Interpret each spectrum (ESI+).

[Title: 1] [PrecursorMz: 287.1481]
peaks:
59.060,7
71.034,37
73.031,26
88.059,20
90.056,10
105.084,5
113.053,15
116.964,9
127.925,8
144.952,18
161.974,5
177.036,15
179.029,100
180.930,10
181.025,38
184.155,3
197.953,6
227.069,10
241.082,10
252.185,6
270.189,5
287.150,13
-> Small ions: 90.056 C3H8NO2+, 59.060 C2H7N2+. No formula scored well. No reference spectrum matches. It comes off at 20 s.

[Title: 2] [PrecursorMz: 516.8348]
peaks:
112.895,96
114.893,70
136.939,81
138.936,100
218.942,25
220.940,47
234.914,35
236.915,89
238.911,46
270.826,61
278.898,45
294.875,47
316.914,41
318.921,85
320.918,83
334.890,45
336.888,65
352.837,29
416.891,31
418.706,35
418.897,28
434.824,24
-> Likely inorganic or metal-containing ion. It comes off at 24 s.

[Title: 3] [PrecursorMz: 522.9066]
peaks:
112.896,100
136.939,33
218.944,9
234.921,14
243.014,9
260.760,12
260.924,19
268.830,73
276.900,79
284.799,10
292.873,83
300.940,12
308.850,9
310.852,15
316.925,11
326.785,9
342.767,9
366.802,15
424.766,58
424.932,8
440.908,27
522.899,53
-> Likely inorganic or metal-containing ion. It comes off at 25 s.

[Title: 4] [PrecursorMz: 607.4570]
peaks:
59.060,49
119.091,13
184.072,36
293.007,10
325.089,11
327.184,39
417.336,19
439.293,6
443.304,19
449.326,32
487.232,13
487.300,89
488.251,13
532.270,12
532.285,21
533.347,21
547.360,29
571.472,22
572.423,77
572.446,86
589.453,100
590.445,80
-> Mass differences fit H2O + NH3 to 572.423. Small ions: 59.060 C2H7N2+. No formula scored well. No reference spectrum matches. It comes off at 132 s.

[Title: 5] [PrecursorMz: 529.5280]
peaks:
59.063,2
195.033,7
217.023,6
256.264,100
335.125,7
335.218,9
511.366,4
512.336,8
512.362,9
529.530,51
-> Tentative formulas, best first: C32H69N2O3+ (score 0.28, explains 42%). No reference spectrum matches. It comes off at 221 s.

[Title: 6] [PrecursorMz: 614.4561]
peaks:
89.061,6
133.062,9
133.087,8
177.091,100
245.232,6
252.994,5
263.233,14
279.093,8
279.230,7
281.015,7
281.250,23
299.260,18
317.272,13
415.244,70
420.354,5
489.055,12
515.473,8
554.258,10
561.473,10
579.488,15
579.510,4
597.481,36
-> Small ions: 133.087 C6H13O3+, 89.061 C4H9O2+. No formula scored well. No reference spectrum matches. It comes off at 238 s.

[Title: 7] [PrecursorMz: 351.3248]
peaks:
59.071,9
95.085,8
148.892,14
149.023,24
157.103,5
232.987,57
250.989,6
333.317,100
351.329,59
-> Mass differences fit H2O to 333.317. Small ions: 95.085 C7H11+. No formula scored well. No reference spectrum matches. It comes off at 247 s.

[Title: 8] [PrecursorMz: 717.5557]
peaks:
125.003,2
184.073,100 "C5H15NO4P+"
185.075,5
264.268,4
265.276,4
265.283,2
519.513,5 "C35H67O2+ (C4H11N2O5P lost)"
536.509,5
537.503,24
576.502,7 "C36H66NO4+ (C3H12NO3P lost)"
609.268,5
699.553,33
699.587,32
709.574,6
-> Ion formula probably C39H78N2O7P+. It comes off at 364 s.

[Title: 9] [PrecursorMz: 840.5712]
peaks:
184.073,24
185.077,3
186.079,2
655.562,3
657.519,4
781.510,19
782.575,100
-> Ion formula probably C44H84NNaO10P+. Another ion of the same compound would help confirm this. It comes off at 431 s.

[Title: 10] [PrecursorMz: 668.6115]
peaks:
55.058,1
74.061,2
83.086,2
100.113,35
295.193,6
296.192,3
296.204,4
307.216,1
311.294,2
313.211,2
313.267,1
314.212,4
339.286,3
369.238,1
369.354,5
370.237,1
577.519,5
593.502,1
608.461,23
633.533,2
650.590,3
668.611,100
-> Small ions: 100.113 C6H14N+, 83.086 C6H11+. No formula scored well. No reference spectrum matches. It comes off at 481 s.

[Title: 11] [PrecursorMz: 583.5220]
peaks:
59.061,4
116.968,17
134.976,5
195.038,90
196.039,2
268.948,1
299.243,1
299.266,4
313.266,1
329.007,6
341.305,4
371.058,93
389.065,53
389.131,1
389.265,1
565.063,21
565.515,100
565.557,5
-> Ion formula probably C36H71O5+. It comes off at 497 s.

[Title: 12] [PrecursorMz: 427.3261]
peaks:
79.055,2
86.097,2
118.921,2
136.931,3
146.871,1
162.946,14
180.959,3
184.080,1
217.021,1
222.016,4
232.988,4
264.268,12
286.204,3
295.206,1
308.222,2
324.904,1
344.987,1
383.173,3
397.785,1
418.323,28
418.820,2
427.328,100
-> Small ions: 86.097 C5H12N+, 79.055 C6H7+. No formula scored well. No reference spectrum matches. It comes off at 504 s.

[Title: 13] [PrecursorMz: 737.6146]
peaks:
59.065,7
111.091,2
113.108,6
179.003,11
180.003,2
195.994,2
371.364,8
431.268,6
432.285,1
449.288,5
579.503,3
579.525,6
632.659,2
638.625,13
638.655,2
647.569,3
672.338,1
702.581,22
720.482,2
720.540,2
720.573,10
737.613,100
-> Mass differences fit H2O + NH3 to 702.581. Small ions: 113.108 C6H13N2+. No formula scored well. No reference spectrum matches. It comes off at 534 s.

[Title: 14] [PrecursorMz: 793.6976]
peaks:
59.064,6
184.075,2 "C12H10NO+"
393.302,6 "C24H41O4+"
493.398,3 "C29H53N2O4+"
494.396,4 "C30H54O5+•"
496.436,6 "C30H58NO4+"
513.490,3 "C32H65O4+"
520.447,3
522.443,3 "C31H58N2O4+•"
548.471,3 "C34H62NO4+"
549.480,6
562.495,3
575.502,3
576.509,4
604.527,3 "C38H70NO4+ (C10H23NO2 lost)"
606.551,3
717.603,6
735.491,2
735.552,5
775.531,2
775.672,3 "C48H89NO6+•"
793.697,100 "C48H93N2O6+ (precursor)"
-> Ion formula probably C48H93N2O6+. Another ion of the same compound would help confirm this. It comes off at 586 s.

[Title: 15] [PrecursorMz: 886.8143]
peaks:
237.083,4
369.349,3
483.385,76 "C32H51O3+"
537.529,5
563.536,9 "C37H71O3+"
587.540,62 "C39H71O3+"
589.554,100 "C39H73O3+"
591.567,14 "C39H75O3+"
599.505,9
601.516,24 "C39H69O4+"
603.545,2
604.626,5
613.548,14
615.558,3
627.536,5
628.538,3
629.542,9
641.587,2
869.794,48 "C57H105O5+ (NH3 lost)"
883.750,3
883.780,2
883.944,5
-> Ion formula probably C57H108NO5+. Another ion of the same compound would help confirm this. It comes off at 653 s.

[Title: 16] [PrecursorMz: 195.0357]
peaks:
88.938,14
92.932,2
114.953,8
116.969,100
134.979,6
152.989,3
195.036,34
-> Likely inorganic or metal-containing ion. It comes off at 754 s.

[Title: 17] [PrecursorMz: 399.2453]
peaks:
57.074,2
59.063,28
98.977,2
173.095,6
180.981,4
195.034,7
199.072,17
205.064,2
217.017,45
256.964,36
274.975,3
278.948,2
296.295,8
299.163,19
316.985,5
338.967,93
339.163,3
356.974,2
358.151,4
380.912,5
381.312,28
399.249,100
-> Ion formula probably C18H40O7P+. It comes off at 820 s.

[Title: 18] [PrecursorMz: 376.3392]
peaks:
57.072,3
71.087,4
95.086,4
98.977,3
109.102,3
139.125,2
182.190,4 "C12H24N+ (C9H22O4 lost)"
217.017,2
256.964,56
267.269,20 "C18H35O+ (C3H11NO3 lost)"
274.976,9
285.276,6
287.951,3
290.969,4
314.984,6
315.930,2
315.995,30
341.269,12
341.305,100 "C21H41O3+ (H2O + NH3 lost)"
359.210,3
359.315,51 "C21H43O4+ (NH3 lost)"
376.342,12 "C21H46NO4+ (precursor)"
-> A weak lead: MG 18:0, C21H42O4, [M+NH4]+. It comes off at 846 s.

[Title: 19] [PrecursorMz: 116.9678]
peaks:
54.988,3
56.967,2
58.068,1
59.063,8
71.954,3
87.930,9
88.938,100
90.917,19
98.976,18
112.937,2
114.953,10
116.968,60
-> Likely inorganic or metal-containing ion. It comes off at 947 s.

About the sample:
Sample origin: Homo sapiens
Study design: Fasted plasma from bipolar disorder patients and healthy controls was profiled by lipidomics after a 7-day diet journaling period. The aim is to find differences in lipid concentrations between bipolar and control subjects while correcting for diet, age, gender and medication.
Method: positive mode QTOF
Clinical group: healthy control
Material: fasted plasma
Title: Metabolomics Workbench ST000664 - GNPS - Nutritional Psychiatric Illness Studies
Keywords: Metabolomics Workbench, ST000664, MS analysis
